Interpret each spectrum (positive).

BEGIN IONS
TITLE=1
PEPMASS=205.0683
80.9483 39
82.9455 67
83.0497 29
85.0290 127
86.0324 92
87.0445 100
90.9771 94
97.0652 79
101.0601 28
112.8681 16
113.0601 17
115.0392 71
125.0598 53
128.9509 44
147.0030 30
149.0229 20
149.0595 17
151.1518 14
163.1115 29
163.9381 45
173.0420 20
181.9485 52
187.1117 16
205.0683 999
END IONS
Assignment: Neutral losses: CH4O to 173.0420. No confident formula. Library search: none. RT = 0.8 min

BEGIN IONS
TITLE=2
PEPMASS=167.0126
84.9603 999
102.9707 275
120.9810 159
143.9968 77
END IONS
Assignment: Reads as inorganic or metal-containing ion. RT = 2.8 min

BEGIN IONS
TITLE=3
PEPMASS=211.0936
81.0704 49 C6H9+
93.0703 54 C7H9+
95.0496 35 C6H7O+
95.0861 52 C7H11+
97.0653 54 C6H9O+
99.0445 49 C5H7O2+
105.0703 47 C8H9+
107.0859 91 C8H11+
109.0652 189 C7H9O+
109.1015 96 C8H13+
111.0444 84 C6H7O2+
111.0808 62 C7H11O+
123.0419 102 C5H8NaO2+ (C4H8O2 lost)
123.0806 217
133.1012 59
135.0806 61 C9H11O+ (H5NaO3 lost)
137.0596 65 C8H9O2+ (CH7NaO2 lost)
147.1167 36
151.0741 533 C7H12NaO2+ (C2H4O2 lost)
151.1117 99
153.0546 163
153.0909 66 C9H13O2+ (H3NaO2 lost)
165.0911 131
169.0861 100 C9H13O3+ (H3NaO lost)
175.1119 42
193.0856 63
193.1221 76
211.0943 999 precursor
END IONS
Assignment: Tentative composition C9H16NaO4+. This spectrum alone may not be enough to confirm it. RT = 3.8 min

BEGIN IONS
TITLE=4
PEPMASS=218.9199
80.9485 60
82.9455 999 CHCl2+
90.9772 244
END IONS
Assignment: Tentative composition C3HCl2F3NaO2+. RT = 0.7 min.
Structure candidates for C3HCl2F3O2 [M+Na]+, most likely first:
0.36 dichloromethyl 2,2,2-trifluoroacetate, O=C(OC(Cl)Cl)C(F)(F)F
0.64 something else

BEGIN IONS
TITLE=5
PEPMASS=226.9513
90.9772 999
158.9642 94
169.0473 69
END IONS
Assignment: Reads as salt cluster ion (C3HO4F3Na3+). RT = 1.4 min

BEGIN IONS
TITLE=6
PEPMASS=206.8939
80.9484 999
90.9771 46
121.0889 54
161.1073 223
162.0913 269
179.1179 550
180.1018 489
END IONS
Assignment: Reads as salt cluster ion (CHO2Cl2Na4+). RT = 0.8 min

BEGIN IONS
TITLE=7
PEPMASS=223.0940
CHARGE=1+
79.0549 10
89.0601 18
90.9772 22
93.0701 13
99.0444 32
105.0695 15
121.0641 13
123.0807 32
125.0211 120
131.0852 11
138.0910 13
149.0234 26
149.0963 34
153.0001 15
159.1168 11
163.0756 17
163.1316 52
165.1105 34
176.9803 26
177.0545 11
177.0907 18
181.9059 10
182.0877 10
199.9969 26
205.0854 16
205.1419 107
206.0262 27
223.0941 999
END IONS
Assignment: Tentative composition C10H16NaO4+. RT = 2.2 min

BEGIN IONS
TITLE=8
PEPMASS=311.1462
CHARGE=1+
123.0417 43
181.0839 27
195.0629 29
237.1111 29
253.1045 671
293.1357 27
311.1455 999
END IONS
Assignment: No confident formula. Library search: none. RT = 3.7 min

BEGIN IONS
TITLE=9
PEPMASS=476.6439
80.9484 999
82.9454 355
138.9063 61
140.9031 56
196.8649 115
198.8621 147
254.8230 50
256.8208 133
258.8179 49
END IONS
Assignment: Reads as inorganic or metal-containing ion. RT = 0.8 min

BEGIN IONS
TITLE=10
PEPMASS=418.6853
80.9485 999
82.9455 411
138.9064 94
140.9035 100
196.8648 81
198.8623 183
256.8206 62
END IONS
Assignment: Reads as inorganic or metal-containing ion. RT = 0.8 min

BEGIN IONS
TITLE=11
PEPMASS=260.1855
81.0704 113 C6H9+
95.0860 560 C7H11+
97.0652 702 C6H9O+
99.0445 198 C5H7O2+
109.0651 659 C7H9O+
109.1015 999 C8H13+
111.0443 133 C6H7O2+
111.0807 135 C7H11O+
113.0598 144 C6H9O2+
119.0859 136 C9H11+
123.0806 501
137.0961 905
139.0753 448 C8H11O2+
147.0805 278 C10H11O+
149.0596 97
151.0755 117
155.1065 308 C9H15O2+
161.0958 132 C11H13O+ (C2H13NO3 lost)
165.0909 745 C10H13O2+ (C3H13NO2 lost)
167.0703 426
169.0858 563
179.1065 749 C11H15O2+ (C2H11NO2 lost)
183.1016 296 C10H15O3+ (C3H11NO lost)
185.0808 591
197.1173 292 C11H17O3+ (C2H9NO lost)
207.1014 435
225.1120 620
243.1221 238
END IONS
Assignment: Likely formula C13H22O4 ([M+NH4]+, ion C13H26NO4+). RT = 3.5 min

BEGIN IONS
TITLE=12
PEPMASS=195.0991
79.0549 36 C6H7+
91.0547 60 C7H7+
93.0704 194 C7H9+
95.0496 81 C6H7O+
95.0861 32 C7H11+
97.0653 32 C6H9O+ (C3H7NaO2 lost)
105.0702 45 C8H9+ (CH7NaO3 lost)
107.0859 400 C8H11+ (CH5NaO3 lost)
109.0651 564 C7H9O+ (C2H7NaO2 lost)
109.1014 49 C8H13+ (CH3NaO3 lost)
111.0808 120 C7H11O+ (C2H5NaO2 lost)
113.0603 28 C6H9O2+ (C3H7NaO lost)
119.0856 43 C9H11+ (H5NaO3 lost)
121.0650 35 C8H9O+ (CH7NaO2 lost)
121.1014 72
125.0963 57 C8H13O+ (CH3NaO2 lost)
131.0857 100
135.0805 311 C9H11O+ (H5NaO2 lost)
135.1168 38
137.0597 254
137.0961 80
138.0660 42
149.0962 353
152.0831 33
153.0910 456 C9H13O2+ (H3NaO lost)
159.1168 38
177.0910 256
195.1002 999 precursor
END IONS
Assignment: Likely formula C9H16O3 ([M+Na]+, ion C9H16NaO3+). This ion alone may not settle the call. RT = 3.8 min

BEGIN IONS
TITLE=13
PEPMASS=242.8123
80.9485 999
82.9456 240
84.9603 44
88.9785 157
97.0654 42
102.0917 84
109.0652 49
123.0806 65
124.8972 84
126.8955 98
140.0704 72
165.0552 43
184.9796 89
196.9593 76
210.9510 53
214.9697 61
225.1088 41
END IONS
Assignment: Reads as inorganic or metal-containing ion. RT = 0.8 min

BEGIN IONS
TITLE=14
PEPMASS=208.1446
83.0607 84 C4H7N2+
84.0813 60 C5H10N+
84.9603 417
95.0610 75 C5H7N2+
97.0766 128 C5H9N2+
102.9703 79
109.0762 55 C6H9N2+ (C5H9NO lost)
111.0921 87 C6H11N2+ (C5H7NO lost)
120.0810 56 C8H10N+ (C3H8N2O lost)
120.9809 87
123.0921 97
124.0871 87 C6H10N3+ (C5H8O lost)
125.1072 66 C7H13N2+ (C4H5NO lost)
126.1026 69 C6H12N3+ (C5H6O lost)
135.0916 67 C8H11N2+ (C3H7NO lost)
136.0867 67 C7H10N3+ (C4H8O lost)
138.1024 76 C7H12N3+ (C4H6O lost)
143.9971 152
150.1024 91 C8H12N3+ (C3H6O lost)
152.1184 74 C8H14N3+ (C3H4O lost)
163.1231 71 C10H15N2+ (CH3NO lost)
164.1180 76 C9H14N3+ (C2H4O lost)
181.0963 93
181.1335 95 C10H17N2O+ (HCN lost)
181.1690 62
184.9690 69
190.1337 104 C11H16N3+ (H2O lost)
208.1436 999 precursor
END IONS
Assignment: Tentative composition C11H18N3O+. This spectrum alone may not be enough to confirm it. RT = 0.5 min

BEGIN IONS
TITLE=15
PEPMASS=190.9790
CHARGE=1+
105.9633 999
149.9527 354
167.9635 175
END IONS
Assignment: Reads as inorganic or metal-containing ion. RT = 0.6 min

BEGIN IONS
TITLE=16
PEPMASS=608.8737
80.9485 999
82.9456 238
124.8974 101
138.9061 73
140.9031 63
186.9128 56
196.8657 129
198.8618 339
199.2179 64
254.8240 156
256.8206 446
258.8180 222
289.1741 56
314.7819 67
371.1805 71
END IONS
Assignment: Reads as inorganic or metal-containing ion. RT = 0.6 min

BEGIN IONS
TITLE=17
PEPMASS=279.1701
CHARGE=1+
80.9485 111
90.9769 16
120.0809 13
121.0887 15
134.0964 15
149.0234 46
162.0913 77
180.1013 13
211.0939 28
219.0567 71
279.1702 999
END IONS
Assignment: Tentative composition C15H23N2O3+. This spectrum alone may not be enough to confirm it. RT = 1.9 min

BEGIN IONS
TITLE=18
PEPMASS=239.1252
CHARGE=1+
89.0603 51 C4H9O2+
93.0703 7 C7H9+
95.0496 7 C6H7O+
95.0862 8 C7H11+
97.0653 9 C6H9O+
109.0650 8 C7H9O+
111.0443 10 C6H7O2+
121.1018 7
123.0426 14 C5H8NaO2+
123.0806 22
125.0211 85 C4H6NaO3+
133.0861 27 C6H13O3+
137.0959 8
139.0755 9 C8H11O2+
151.0753 9 C9H11O2+ (C2H9NaO2 lost)
161.0958 10 C11H13O+ (H7NaO3 lost)
163.0738 14 C8H12NaO2+ (C3H8O2 lost)
175.0760 9
175.1126 7
177.0900 9 C9H14NaO2+ (C2H6O2 lost)
179.0687 21 C8H12NaO3+ (C3H8O lost)
179.1069 15 C11H15O2+ (H5NaO2 lost)
181.0472 119 C7H10NaO4+ (C4H10 lost)
181.0838 21 C8H14NaO3+ (C3H6O lost)
193.0856 11
221.0797 34
221.1148 59 C11H18NaO3+ (H2O lost)
239.1255 999 precursor
END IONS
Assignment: Tentative composition C11H20NaO4+. RT = 2.9 min

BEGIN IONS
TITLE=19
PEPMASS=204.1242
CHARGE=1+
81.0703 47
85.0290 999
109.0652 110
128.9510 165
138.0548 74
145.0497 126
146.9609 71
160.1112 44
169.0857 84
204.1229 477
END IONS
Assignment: Fragments with one fitting formula: 85.0290 C4H5O2+. No confident formula. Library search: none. RT = 0.7 min

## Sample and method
MS platform: Q Exactive
Method: positive mode
Run type: blank
Study: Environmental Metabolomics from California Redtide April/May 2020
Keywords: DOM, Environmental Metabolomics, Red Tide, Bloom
